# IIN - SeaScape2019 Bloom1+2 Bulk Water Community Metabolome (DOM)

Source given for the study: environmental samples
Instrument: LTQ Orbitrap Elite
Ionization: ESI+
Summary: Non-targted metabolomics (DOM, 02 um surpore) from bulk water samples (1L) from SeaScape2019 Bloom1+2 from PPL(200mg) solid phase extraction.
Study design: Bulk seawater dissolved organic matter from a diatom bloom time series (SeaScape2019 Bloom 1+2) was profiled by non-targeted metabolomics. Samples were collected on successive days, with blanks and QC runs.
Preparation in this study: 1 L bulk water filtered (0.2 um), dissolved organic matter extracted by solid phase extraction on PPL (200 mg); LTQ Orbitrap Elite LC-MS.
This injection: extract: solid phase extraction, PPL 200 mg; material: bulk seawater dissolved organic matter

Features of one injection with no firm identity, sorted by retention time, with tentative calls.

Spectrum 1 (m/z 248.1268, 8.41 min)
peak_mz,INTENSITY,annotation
83.0852,153,C6H11+ (piece *C1CCCCC1)
100.1117,137,C6H14N+ (piece *NC1CCCCC1)
148.0390,1000,C8H6NO2+
149.0230,682,C8H5O3+ (piece *C(=O)c1ccccc1C(=O)O)
230.1170,240,C14H16NO2+ (H2O lost)
248.1270,67,C14H18NO3+ (precursor)
Annotation?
Likely 2-(cyclohexylcarbamoyl)benzoic acid, O=C(O)c1ccccc1C(=O)NC1CCCCC1 (C14H17NO3, [M+H]+). Confidence 0.76.
Chance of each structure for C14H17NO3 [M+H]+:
- 2-(cyclohexylcarbamoyl)benzoic acid, O=C(O)c1ccccc1C(=O)NC1CCCCC1 (0.76)
- other (0.24)

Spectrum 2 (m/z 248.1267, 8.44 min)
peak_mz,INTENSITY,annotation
83.0851,130,C6H11+ (piece *C1CCCCC1)
100.1117,164,C6H14N+ (piece *NC1CCCCC1)
148.0390,1000,C8H6NO2+
149.0229,578,C8H5O3+ (piece *C(=O)c1ccccc1C(=O)O)
230.1170,420,C14H16NO2+ (H2O lost)
248.1271,128,C14H18NO3+ (precursor)
What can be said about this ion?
Likely 2-(cyclohexylcarbamoyl)benzoic acid, O=C(O)c1ccccc1C(=O)NC1CCCCC1 (C14H17NO3, [M+H]+). Confidence 0.76.
Chance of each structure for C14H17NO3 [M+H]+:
- 2-(cyclohexylcarbamoyl)benzoic acid, O=C(O)c1ccccc1C(=O)NC1CCCCC1 (0.76)
- other (0.24)

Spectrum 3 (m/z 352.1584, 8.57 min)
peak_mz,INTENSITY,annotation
117.0546,99,C5H9O3+
152.0104,36,
159.0648,1000,C7H11O4+
167.1790,35,
193.0502,64,
200.0789,53,
205.1225,64,C13H17O2+
233.1010,317,C10H17O6+
246.0946,81,
250.0792,68,
275.1142,106,
278.1391,40,
288.1051,56,
288.1634,74,
288.1975,97,
289.1451,91,
301.2240,38,
306.1704,78,
316.1585,60,
317.1404,87,
320.1156,85,
320.1518,43,
320.2241,70,
327.1365,39,
334.1668,258,
334.2368,66,
335.1484,164,
335.1814,44,
Annotation?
Tentatively [2-acetyloxy-3-(2,3-diacetyloxypropoxy)propyl] acetate, CC(=O)OCC(COCC(COC(C)=O)OC(C)=O)OC(C)=O or a related isomer (C14H22O9, [M+NH4]+). Confidence 0.50.
Chance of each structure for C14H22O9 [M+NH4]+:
- [2-acetyloxy-3-(2,3-diacetyloxypropoxy)propyl] acetate, CC(=O)OCC(COCC(COC(C)=O)OC(C)=O)OC(C)=O (0.34)
- CC(=O)OCC(COC(C)=O)OC(COC(C)=O)COC(C)=O (0.11)
- CC(=O)OCC(COC(C)=O)OCC(COC(C)=O)OC(C)=O (0.07)
- other (0.48)

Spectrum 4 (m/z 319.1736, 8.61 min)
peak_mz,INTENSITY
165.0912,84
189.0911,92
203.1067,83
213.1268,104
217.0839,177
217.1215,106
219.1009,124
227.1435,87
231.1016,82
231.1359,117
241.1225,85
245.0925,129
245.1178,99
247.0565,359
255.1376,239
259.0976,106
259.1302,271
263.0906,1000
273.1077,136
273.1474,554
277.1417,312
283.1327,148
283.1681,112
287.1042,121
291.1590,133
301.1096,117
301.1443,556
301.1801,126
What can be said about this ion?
Ion formula probably C15H27O7+. Another ion of the same compound would help confirm this.

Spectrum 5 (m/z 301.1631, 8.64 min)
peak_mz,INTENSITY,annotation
59.0488,294,C3H7O+
69.0695,160,C5H9+
87.0801,92,C5H11O+
99.0072,130,C4H3O3+
117.0179,125,C4H5O4+
117.0906,31,
157.0492,76,C7H9O4+
185.0804,1000,C9H13O4+
301.1632,47,C15H25O6+ (precursor)
What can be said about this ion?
Ion formula probably C15H25O6+. A better scan would help confirm this. Confidence 0.82.

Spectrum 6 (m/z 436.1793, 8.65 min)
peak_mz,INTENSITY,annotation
89.0593,106,C4H9O2+
99.0072,118,C4H3O3+
143.0333,46,C6H7O4+
157.0491,1000,C7H9O4+
193.0492,27,
355.1519,29,
372.1833,29,
373.1635,34,
376.2486,46,
400.1750,36,
401.1585,39,
404.1359,34,
404.2418,67,
404.2836,22,
418.1840,46,
418.2601,27,
Annotation?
Tentatively Tegomil, COC(=O)C=CC(=O)OCCOCCOCCOCCOC(=O)C=CC(=O)OC or a related isomer (C18H26O11, [M+NH4]+). Confidence 0.51.
Chance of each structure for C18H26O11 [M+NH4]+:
- Tegomil, COC(=O)C=CC(=O)OCCOCCOCCOCCOC(=O)C=CC(=O)OC (0.34)
- CC(O)COC(=O)C=CC(=O)OCCOCCOC(=O)C=CC(=O)OCC(C)O (0.11)
- COCCOC(=O)C=CC(=O)OCCOCCOC(=O)C=CC(=O)OCCOC (0.07)
- other (0.48)

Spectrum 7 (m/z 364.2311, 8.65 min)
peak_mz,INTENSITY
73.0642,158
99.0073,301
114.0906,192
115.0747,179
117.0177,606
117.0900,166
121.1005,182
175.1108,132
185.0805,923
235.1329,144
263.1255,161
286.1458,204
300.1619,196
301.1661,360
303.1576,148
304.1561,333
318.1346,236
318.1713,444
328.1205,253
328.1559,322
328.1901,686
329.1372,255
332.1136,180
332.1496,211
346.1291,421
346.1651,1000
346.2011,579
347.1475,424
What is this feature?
C17H34NO7+; most likely C17H30O7 as [M+NH4]+. No structure assigned.

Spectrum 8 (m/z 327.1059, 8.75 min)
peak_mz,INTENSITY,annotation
117.0542,319,C5H9O3+
149.0229,102,C8H5O3+
161.1068,25,
163.0386,238,C9H7O3+
193.0490,1000,C10H9O4+
207.0645,90,C11H11O4+
237.0751,557,C12H13O5+ (C3H6O3 lost)
281.1558,24,
283.0803,128,C13H15O7+ (C2H4O lost)
Identity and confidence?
C15H19O8+; most likely C15H18O8 as [M+H]+. No structure assigned. Confidence 0.87.

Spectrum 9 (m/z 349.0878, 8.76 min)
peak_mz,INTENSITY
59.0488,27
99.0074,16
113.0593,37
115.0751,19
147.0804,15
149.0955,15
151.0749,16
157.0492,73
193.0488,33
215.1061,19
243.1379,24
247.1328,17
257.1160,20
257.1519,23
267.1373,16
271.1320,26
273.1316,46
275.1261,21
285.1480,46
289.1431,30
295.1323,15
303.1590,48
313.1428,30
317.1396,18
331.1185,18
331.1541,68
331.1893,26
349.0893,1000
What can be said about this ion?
The ion is C15H18NaO8+. Another ion of the same compound would help confirm this.

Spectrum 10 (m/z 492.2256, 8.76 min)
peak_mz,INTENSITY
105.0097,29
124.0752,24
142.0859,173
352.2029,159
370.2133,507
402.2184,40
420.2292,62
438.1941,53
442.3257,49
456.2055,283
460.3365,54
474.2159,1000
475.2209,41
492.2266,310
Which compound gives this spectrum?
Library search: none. No confident formula. Neutral losses: H2O to 474.2159, 2 H2O to 456.2055. By mass alone: 142.0859 C7H12NO2+.

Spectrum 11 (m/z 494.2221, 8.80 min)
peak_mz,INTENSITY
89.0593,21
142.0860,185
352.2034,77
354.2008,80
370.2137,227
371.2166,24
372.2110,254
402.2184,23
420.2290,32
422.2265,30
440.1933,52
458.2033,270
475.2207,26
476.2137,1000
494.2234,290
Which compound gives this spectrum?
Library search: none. No confident formula. Neutral losses: H2O to 476.2137. By mass alone: 142.0860 C7H12NO2+.

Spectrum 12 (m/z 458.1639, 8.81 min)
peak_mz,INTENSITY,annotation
89.0594,147,C4H9O2+
117.0543,88,C5H9O3+
131.0699,93,C6H11O3+
142.0856,47,
143.0333,48,C6H7O4+
193.0491,1000,C10H9O4+
237.0754,90,C12H13O5+
281.1020,49,C14H17O6+
321.1053,37,
363.1410,30,
377.1570,45,
379.1002,37,
395.1679,31,
426.2240,62,
440.2809,58,
What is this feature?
C20H28NO11+; most likely C20H24O11 as [M+NH4]+. No structure assigned. Confidence 0.86.

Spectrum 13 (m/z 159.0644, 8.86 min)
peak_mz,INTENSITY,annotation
57.0332,89,C3H5O+
61.0281,21,C2H5O2+ (C5H6O2 lost)
91.0536,7,
99.0435,15,C5H7O2+ (C2H4O2 lost)
117.0543,89,C5H9O3+ (C2H2O lost)
117.0694,14,
128.9503,11,
129.0694,6,
131.0486,10,
131.0852,58,
135.9451,11,
144.0929,6,
146.9611,14,
153.9558,8,
159.0647,1000,C7H11O4+ (precursor)
Best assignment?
Ion formula probably C7H11O4+. Confidence 0.77.
Chance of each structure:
- Glyceryl diacetate, CC(=O)OCC(CO)OC(C)=O as [M+H-H2O]+ (0.07)
- 2-acetyloxyprop-1-enyl acetate, CC(=O)OC=C(C)OC(C)=O as [M+H]+ (0.05)
- (3-acetyloxy-2-hydroxypropyl) acetate, CC(=O)OCC(O)COC(C)=O as [M+H-H2O]+ (0.04)
- other (0.84)

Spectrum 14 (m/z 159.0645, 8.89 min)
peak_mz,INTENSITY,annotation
57.0332,139,C3H5O+
61.0282,17,C2H5O2+ (C5H6O2 lost)
91.0537,10,
99.0434,9,C5H7O2+ (C2H4O2 lost)
101.0226,9,C4H5O3+ (C3H6O lost)
105.0691,6,
117.0543,94,C5H9O3+ (C2H2O lost)
117.0697,34,
128.9503,17,
131.0487,10,
131.0853,115,
135.9447,13,
141.0689,8,
144.0562,13,
144.0931,20,
146.9614,32,
153.9550,17,
159.0652,1000,C7H11O4+ (precursor)
Identity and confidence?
C7H11O4+; most likely C7H10O4 as [M+H]+. No structure assigned. Confidence 0.70.
Chance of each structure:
- Glyceryl diacetate, CC(=O)OCC(CO)OC(C)=O as [M+H-H2O]+ (0.07)
- 2-acetyloxyprop-1-enyl acetate, CC(=O)OC=C(C)OC(C)=O as [M+H]+ (0.05)
- (3-acetyloxy-2-hydroxypropyl) acetate, CC(=O)OCC(O)COC(C)=O as [M+H-H2O]+ (0.04)
- other (0.84)

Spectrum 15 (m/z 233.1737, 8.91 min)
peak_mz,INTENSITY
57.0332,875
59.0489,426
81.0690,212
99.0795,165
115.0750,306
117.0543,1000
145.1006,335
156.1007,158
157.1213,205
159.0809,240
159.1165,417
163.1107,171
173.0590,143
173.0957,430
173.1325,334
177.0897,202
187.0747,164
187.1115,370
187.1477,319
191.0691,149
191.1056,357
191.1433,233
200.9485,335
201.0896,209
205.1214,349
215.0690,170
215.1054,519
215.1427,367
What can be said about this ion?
C12H25O4+; most likely C12H24O4 as [M+H]+. No structure assigned.

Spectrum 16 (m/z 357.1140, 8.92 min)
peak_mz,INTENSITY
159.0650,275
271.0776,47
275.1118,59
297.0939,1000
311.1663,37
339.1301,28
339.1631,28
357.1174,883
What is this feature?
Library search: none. No confident formula. Neutral losses: C2H4O2 to 297.0939. By mass alone: 159.0650 C7H11O4+.

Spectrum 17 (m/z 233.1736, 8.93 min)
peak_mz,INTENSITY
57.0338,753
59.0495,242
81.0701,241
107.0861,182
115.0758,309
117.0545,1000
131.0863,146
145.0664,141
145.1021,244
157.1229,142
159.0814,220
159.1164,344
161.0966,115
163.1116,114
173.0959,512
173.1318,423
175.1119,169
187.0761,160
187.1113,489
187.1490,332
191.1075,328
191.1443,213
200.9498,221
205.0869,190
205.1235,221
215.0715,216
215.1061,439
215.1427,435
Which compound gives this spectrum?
C12H25O4+; most likely C12H24O4 as [M+H]+. No structure assigned.

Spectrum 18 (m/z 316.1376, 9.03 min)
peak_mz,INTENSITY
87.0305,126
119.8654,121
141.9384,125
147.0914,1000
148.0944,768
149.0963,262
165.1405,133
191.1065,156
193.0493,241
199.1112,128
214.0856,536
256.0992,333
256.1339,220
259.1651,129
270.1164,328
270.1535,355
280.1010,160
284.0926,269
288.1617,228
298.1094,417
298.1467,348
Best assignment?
The ion is C14H22NO7+. A better scan would help confirm this.

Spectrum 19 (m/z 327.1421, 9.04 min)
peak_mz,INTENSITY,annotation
59.0491,315,C3H7O+
89.0594,449,C4H9O2+
133.0859,278,C6H13O3+
149.0229,307,C8H5O3+
161.0962,337,C11H13O+
163.0380,278,C9H7O3+
163.0749,271,C10H11O2+
173.0961,322,C12H13O+
175.1355,447,
189.0911,305,C12H13O2+
193.0489,1000,C10H9O4+
193.0846,279,C11H13O3+
213.0911,334,C14H13O2+
235.1325,284,C14H19O3+ (C2H4O4 lost)
237.0751,358,C12H13O5+ (C4H10O2 lost)
239.1069,437,
239.1421,384,
243.1012,274,C15H15O3+ (CH8O4 lost)
251.0906,402,C13H15O5+ (C3H8O2 lost)
253.1212,489,
267.1403,586,
281.1176,384,
281.1554,971,
285.1497,459,
299.1286,361,
299.1637,648,
309.1477,810,
309.1834,281,
Identity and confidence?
Ion formula probably C16H23O7+. Confidence 0.60.
